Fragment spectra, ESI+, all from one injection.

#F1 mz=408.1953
large [over 30%]: 57.0706 [C4H9+],170.0961 [C12H12N+],171.1040 [C12H13N+•],186.0911 [C12H12NO+]
medium [10 to 30%]: 84.0812 [C5H10N+],86.0968 [C5H12N+],168.0805,169.0883 [C12H11N+•],172.0756 [C11H10NO+],172.1071,174.0911 [C11H12NO+],187.0946,201.0781 [C12H11NO2+•],220.9901,234.0221 [C11H8NO3S+ (loss of C9H22N2O)],234.0579 [C12H12NO2S+ (loss of C8H18N2O2)],323.1055 [C15H19N2O4S+ (loss of C5H11N)],376.2590
small [up to 10%]: 58.0739,120.0556,123.0802 [C8H11O+],136.0504 [C6H6N3O+],144.0806 [C10H10N+],146.0965,163.1480,170.1537 [C10H20NO+],173.0794,202.0854 [C12H12NO2+],203.0940,221.9940,235.0649,306.0793 [C15H16NO4S+ (loss of C5H14N2)],324.1086,362.1528 [C18H24N3O3S+ (loss of C2H6O)],377.2619
Result: C20H30N3O4S+; most likely C20H29N3O4S as [M+H]+. No structure assigned. Class: Naphthalenes. A better scan would help confirm this. (p = 0.88). It comes off at 1150 s.
Structure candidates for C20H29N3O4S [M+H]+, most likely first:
- CCOC(=O)NCCCCCNS(=O)(=O)c1cccc2c(N(C)C)cccc12 (in silico) 0.13
- not listed 0.87

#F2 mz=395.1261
large [over 30%]: 220.9900,377.2620
medium [10 to 30%]: 84.0812 [C5H10N+],127.0866 [C6H11N2O+],285.1227 [C16H17N2O3+ (loss of C2H6O3S)],378.2652
small [up to 10%]: 100.0760 [C5H10NO+],123.0801,126.0788,156.1014,159.0438 [C10H7O2+],170.0959 [C12H12N+],174.0908 [C11H12NO+],223.0047,234.0572 [C12H12NO2S+ (loss of C6H11NO4)],250.0163 [C11H8NO4S+ (loss of C7H15NO2)],257.1280 [C15H17N2O2+ (loss of C3H6O4S)],267.1119 [C16H15N2O2+ (loss of C2H8O4S)],349.0854 [C16H17N2O5S+ (loss of C2H6O)],362.1523,376.2589
Result: Tentative composition C18H23N2O6S+. (p = 0.59). It comes off at 1155 s.

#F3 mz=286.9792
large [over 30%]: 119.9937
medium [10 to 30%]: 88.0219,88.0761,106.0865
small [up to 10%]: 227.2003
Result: Not annotated. It comes off at 1281 s.

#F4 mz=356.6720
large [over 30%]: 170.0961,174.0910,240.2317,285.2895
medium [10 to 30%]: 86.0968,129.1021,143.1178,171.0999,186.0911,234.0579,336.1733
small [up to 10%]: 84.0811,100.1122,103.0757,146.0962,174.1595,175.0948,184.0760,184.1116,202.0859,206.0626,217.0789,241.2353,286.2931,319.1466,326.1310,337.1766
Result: Small ions: 86.0968 C5H12N+, 84.0811 C5H10N+. It comes off at 1287 s.

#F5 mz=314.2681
large [over 30%]: 88.0760 [C4H10NO+],106.0864 [C4H12NO2+]
medium [10 to 30%]: 253.2158 [C16H29O2+ (loss of C2H7NO)]
small [up to 10%]: 70.0657 [C4H8N+],296.2583 [C18H34NO2+ (loss of H2O)]
Result: A weak lead: FA 14:1 amide of diethanolamine, C18H35NO3, [M+H]+. (p = 0.92). It comes off at 1408 s.

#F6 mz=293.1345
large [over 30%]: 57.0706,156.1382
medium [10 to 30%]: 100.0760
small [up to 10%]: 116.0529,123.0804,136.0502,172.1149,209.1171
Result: Small ions: 100.0760 C5H10NO+, 57.0706 C4H9+. Candidate ion formulas, none certain: C12H25N2O2S2+ (79% of fragment height). It comes off at 1437 s.

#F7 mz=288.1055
large [over 30%]: 139.1355
medium [10 to 30%]: 96.0811 [C6H10N+ (loss of C5H13NaO2S2)],140.1436 [C9H18N+ (loss of C2H5NaO2S2)]
small [up to 10%]: 115.9906,119.9938 [C3H6NS2+ (loss of C8H17NaO2)],121.9894,138.1276 [C9H16N+ (loss of C2H7NaO2S2)],172.1155 [C9H18NS+ (loss of C2H5NaO2S)]
Result: C11H23NNaO2S2+; most likely C11H23NO2S2 as [M+Na]+. No structure assigned. Another ion of the same compound would help confirm this. (p = 0.74). It comes off at 1448 s.

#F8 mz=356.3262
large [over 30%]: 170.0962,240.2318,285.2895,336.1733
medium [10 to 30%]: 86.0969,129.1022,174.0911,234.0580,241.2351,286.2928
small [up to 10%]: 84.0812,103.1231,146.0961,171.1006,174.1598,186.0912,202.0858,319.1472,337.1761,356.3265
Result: Small ions: 174.1598 C8H20N3O+, 86.0969 C5H12N+. Candidate ion formulas, none certain: C20H42N3O2+ (70% of fragment height). It comes off at 1521 s.

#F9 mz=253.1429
large [over 30%]: 69.0340 [C4H5O+ (loss of C10H16O3)]
medium [10 to 30%]: 81.0703 [C6H9+ (loss of C8H12O4)],253.1428 [C14H21O4+ precursor]
small [up to 10%]: 79.0546 [C6H7+ (loss of C8H14O4)],106.0289,120.0556,135.0425,197.0822 [C10H13O4+ (loss of C4H8)]
Result: C14H21O4+; most likely C14H20O4 as [M+H]+. No structure assigned. (p = 0.71). It comes off at 1623 s.

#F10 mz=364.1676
large [over 30%]: 86.0968 [C5H12N+],170.0962 [C12H12N+ (loss of C6H14N2O3S)],174.0911 [C11H12NO+ (loss of C7H14N2O2S)],252.0683 [C12H14NO3S+ (loss of C6H12N2)]
medium [10 to 30%]: 57.0705 [C4H9+],113.1074 [C6H13N2+],116.0530 [C5H10NS+],149.0232 [C8H5O3+],171.1040 [C12H13N+•],172.1157 [C9H18NS+ (loss of C9H8N2O3)],220.9898,234.0584 [C12H12NO2S+ (loss of C6H14N2O)],364.1692 [C18H26N3O3S+ precursor]
small [up to 10%]: 69.0704 [C5H9+],88.0216 [C3H6NS+],186.0908 [C12H12NO+ (loss of C6H14N2O2S)],202.0863 [C12H12NO2+ (loss of C6H14N2OS)],228.2317,243.0979,336.1740 [C17H26N3O2S+ (loss of CO)]
Result: Tentatively CN(C)c1cccc2c(S(=O)(=O)NCCCCCC(N)=O)cccc12 or a related isomer (C18H25N3O3S, [M+H]+). (p = 0.51). It comes off at 1829 s.

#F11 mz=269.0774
large [over 30%]: 82.0053 [C4H2O2+•],120.0557 [C6H6N3+ (loss of C6H3N3O2)],151.0374,168.0679,169.0518 [C9H5N4+ (loss of C3H4N2O2)],195.0551,201.0418 [C9H5N4O2+ (loss of C3H4N2)],243.0637 [C10H7N6O2+ (loss of C2H2)]
medium [10 to 30%]: 57.0706,69.0705,91.0420 [C6H5N+•],95.0860,109.1016,119.0479 [C6H5N3+•],140.0493,141.0572,166.0648,167.0600,196.0620 [C10H6N5+ (loss of C2H3NO2)],211.0733 [C10H7N6+ (loss of C2H2O2)],213.0764 [C11H9N4O+ (loss of CN2O)],269.0775 [C12H9N6O2+ precursor]
small [up to 10%]: 71.0863,81.0704,83.0860,90.0342 [C6H4N+ (loss of C6H5N5O2)],97.1013,106.0290 [C6H4NO+ (loss of C6H5N5O)],121.1012,123.1169,135.1166,145.0518 [C7H5N4+ (loss of C5H4N2O2)],150.0298 [C6H4N3O2+ (loss of C6H5N3)],170.0599,202.0452,226.0610
Result: Tentative composition C12H9N6O2+. (p = 0.57). It comes off at 1829 s.
Structure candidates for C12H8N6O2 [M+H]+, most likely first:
- 5-(benzotriazol-1-yloxy)-2H-benzotriazol-4-ol, Oc1c(On2nnc3ccccc32)ccc2n[nH]nc12 0.20
- O=[N+]([O-])c1ccccc1N=Nn1nnc2ccccc21 (in silico) 0.07
- not listed 0.73

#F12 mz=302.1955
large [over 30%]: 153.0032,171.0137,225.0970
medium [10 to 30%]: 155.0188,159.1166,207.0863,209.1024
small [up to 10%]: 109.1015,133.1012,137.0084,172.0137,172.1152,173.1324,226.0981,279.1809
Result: Small ions: 173.1324 C13H17+, 133.1012 C10H13+. It comes off at 1830 s.

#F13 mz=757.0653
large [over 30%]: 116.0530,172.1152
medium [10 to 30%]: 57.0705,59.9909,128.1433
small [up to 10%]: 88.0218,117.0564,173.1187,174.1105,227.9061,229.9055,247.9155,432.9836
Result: Small ions: 128.1433 C8H18N+, 57.0705 C4H9+. It comes off at 1832 s.

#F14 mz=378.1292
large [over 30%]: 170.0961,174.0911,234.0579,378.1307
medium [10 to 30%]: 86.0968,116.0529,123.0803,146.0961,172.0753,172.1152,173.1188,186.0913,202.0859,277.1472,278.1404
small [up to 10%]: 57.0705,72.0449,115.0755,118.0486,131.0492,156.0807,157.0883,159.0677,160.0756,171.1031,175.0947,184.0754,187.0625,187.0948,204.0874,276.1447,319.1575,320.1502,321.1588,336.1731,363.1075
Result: Small ions: 170.0961 C12H12N+, 156.0807 C11H10N+, 146.0961 C10H12N+, 86.0968 C5H12N+, 72.0449 C3H6NO+, 57.0705 C4H9+. Candidate ion formulas, none certain: C18H24N3O2S2+ (85% of fragment height). It comes off at 1865 s.

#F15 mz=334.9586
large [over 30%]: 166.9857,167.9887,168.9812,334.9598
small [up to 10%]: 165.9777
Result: Reads as inorganic or metal-containing ion. (p = 0.80). It comes off at 1889 s.

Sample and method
Source given for the study: environmental samples
Study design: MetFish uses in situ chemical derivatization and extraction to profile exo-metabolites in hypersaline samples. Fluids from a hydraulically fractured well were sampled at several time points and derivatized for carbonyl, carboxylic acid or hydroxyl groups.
This injection: material: fracking fluid; method: carboxylic derivatization
Project: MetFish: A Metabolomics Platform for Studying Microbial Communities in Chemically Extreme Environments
